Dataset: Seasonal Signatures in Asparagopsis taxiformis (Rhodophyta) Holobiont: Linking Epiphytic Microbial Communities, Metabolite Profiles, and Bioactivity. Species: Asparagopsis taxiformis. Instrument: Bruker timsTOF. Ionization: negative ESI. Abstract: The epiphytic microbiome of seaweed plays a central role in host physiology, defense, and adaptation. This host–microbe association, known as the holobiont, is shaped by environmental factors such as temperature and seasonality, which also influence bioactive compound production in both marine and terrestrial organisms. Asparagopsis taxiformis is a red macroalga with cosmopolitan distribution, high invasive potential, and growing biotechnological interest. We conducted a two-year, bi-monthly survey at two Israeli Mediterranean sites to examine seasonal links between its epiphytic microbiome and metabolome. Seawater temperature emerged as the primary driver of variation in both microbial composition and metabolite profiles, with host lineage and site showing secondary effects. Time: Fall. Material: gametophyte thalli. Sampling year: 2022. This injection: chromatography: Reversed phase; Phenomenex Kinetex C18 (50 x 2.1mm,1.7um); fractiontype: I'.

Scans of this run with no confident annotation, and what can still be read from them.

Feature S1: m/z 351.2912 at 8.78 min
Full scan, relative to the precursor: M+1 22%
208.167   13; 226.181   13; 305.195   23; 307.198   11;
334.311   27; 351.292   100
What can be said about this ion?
Ion formula probably C22H39O3-. This scan alone may not settle the call.

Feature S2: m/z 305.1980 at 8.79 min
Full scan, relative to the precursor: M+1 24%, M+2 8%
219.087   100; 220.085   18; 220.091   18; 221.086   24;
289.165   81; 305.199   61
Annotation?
Ion formula probably C15H29O6-. This scan alone may not settle the call. Confidence 0.79.
Peak formulas, by exact mass: 305.199 C15H29O6- precursor; 289.165 C14H25O6-; 219.087 C9H15O6-

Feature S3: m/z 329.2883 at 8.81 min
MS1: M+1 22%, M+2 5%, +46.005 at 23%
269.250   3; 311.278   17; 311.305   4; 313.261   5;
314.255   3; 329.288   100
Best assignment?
Ion formula probably C20H41OS-. This scan alone may not settle the call. Confidence 0.77.
Peak formulas, by exact mass: 329.288 C20H41OS- precursor; 311.278 C20H39S-

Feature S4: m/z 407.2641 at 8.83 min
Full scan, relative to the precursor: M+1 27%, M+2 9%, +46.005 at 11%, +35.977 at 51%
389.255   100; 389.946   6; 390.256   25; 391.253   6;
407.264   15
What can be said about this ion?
Ion formula probably C20H39O8-. This scan alone may not settle the call. Confidence 0.79.
Peak formulas, by exact mass: 407.264 C20H39O8- precursor; 389.255 C20H37O7-

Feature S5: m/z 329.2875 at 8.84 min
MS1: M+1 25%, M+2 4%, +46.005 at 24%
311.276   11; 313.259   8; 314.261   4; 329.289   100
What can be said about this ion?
Ion formula probably C20H41OS-. This scan alone may not settle the call.

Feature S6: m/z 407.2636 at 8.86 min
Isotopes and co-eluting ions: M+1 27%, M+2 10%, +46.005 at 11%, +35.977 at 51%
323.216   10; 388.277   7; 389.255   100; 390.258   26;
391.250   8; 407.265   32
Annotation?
Ion formula probably C20H39O8-. This scan alone may not settle the call. Confidence 0.79.
Peak formulas, by exact mass: 407.265 C20H39O8- precursor; 389.255 C20H37O7-

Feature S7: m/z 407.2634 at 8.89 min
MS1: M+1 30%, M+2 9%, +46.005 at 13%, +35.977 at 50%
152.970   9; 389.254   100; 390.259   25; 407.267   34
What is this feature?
Ion formula probably C20H39O8-. This scan alone may not settle the call. Confidence 0.78.
Peak formulas, by exact mass: 407.267 C20H39O8- precursor; 389.254 C20H37O7-

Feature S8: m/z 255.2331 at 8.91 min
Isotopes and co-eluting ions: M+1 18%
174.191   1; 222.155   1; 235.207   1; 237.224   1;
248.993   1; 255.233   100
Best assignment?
C16H31O2-; most likely C16H32O2 as [M-H]-. No structure assigned.

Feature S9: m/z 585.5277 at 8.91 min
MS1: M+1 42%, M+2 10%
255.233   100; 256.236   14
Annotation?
Tentative formulas, best first: C39H69O3- (59% of fragment height). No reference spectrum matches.

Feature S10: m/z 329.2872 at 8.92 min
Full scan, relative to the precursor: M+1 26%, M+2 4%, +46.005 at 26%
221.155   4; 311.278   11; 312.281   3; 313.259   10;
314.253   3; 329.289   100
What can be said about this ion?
Ion formula probably C20H41OS-. This scan alone may not settle the call.

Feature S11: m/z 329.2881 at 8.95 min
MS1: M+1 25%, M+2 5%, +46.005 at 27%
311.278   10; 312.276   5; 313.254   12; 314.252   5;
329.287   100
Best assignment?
Ion formula probably C20H41OS-. This scan alone may not settle the call.

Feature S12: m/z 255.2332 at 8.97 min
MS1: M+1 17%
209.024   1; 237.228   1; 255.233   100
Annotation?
The ion is C16H31O2-. This scan alone may not settle the call.

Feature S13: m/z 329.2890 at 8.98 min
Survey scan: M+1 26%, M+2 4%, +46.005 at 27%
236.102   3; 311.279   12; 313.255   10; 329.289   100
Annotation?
Ion formula probably C20H41OS-. This scan alone may not settle the call.

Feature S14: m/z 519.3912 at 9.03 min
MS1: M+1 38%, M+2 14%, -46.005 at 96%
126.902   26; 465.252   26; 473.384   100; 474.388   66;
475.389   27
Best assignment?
The ion is C28H55O8-. This scan alone may not settle the call.

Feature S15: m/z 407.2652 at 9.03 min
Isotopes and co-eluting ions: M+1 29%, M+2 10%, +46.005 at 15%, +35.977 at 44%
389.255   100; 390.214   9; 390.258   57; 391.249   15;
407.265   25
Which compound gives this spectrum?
The ion is C20H39O8-. This scan alone may not settle the call. Confidence 0.91.
Peak formulas, by exact mass: 407.265 C20H39O8- precursor; 389.255 C20H37O7-

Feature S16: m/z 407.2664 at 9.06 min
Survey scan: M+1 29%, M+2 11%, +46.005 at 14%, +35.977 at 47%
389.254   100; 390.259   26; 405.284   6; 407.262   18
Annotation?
The ion is C20H39O8-. This scan alone may not settle the call. Confidence 0.91.
Peak formulas, by exact mass: 407.262 C20H39O8- precursor; 389.254 C20H37O7-

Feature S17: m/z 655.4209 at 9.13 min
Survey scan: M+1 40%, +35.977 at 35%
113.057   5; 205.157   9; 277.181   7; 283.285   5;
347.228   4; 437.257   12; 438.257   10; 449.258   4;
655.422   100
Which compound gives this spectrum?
Ion formula probably C39H59O8-. This scan alone may not settle the call.

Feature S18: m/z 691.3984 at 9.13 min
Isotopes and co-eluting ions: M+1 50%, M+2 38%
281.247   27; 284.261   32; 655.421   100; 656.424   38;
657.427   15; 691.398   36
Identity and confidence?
Ion formula probably C39H60ClO8-. This ion alone may not settle the call.

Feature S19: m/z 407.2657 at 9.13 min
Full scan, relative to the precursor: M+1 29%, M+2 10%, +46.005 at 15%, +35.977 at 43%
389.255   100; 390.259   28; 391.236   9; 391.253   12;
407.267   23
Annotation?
The ion is C20H39O8-. This scan alone may not settle the call. Confidence 0.91.
Peak formulas, by exact mass: 407.267 C20H39O8- precursor; 389.255 C20H37O7-

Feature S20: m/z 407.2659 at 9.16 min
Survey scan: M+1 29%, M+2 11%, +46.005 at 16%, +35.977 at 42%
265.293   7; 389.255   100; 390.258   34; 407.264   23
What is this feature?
The ion is C20H39O8-. This scan alone may not settle the call. Confidence 0.91.
Peak formulas, by exact mass: 407.264 C20H39O8- precursor; 389.255 C20H37O7-

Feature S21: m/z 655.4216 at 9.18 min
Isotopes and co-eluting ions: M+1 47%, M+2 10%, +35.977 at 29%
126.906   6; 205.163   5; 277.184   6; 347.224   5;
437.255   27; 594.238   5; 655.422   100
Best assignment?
C39H59O8-; most likely C39H60O8 as [M-H]-. No structure assigned. Likely class: Benzene and substituted derivatives. This scan alone may not settle the call. Confidence 0.75.
Chance of each structure for C39H60O8 [M-H]-: CC(C)(C)c1cc(CCC(=O)OCC(CO)(CO)COC(=O)CCc2cc(C(C)(C)C)c(O)c(C(C)(C)C)c2)cc(C(C)(C)C)c1O (0.32); CC(C)(C)c1cc(CCC(=O)OCOCCCOCOC(=O)CCc2cc(C(C)(C)C)c(O)c(C(C)(C)C)c2)cc(C(C)(C)C)c1O (0.04); CC(COCOC(=O)CCc1cc(C(C)(C)C)c(O)c(C(C)(C)C)c1)OCOC(=O)CCc1cc(C(C)(C)C)c(O)c(C(C)(C)C)c1 (0.03); CC(C)(C)c1cc(CCC(=O)OCC(C)(COC(=O)CCc2cc(C(C)(C)C)c(O)c(C(C)(C)C)c2)C(O)O)cc(C(C)(C)C)c1O (0.03); not listed (0.58)
Peak formulas, by exact mass: 655.422 C39H59O8- precursor; 437.255 C24H37O7-; 347.224 C21H31O4-

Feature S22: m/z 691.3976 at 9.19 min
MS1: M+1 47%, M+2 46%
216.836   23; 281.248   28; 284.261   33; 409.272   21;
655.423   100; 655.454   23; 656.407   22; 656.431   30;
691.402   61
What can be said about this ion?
[M+Cl]- of C39H60O8; best candidate, uncertain: CC(C)(C)c1cc(CCC(=O)OCC(CO)(CO)COC(=O)CCc2cc(C(C)(C)C)c(O)c(C(C)(C)C)c2)cc(C(C)(C)C)c1O. This ion alone may not settle the call. Confidence 0.65.
Peak formulas, by exact mass: 691.402 C39H60ClO8- precursor; 656.431 C39H60O8-•; 655.423 C39H59O8-; 409.272 C21H42ClO5-; 281.248 C18H33O2-
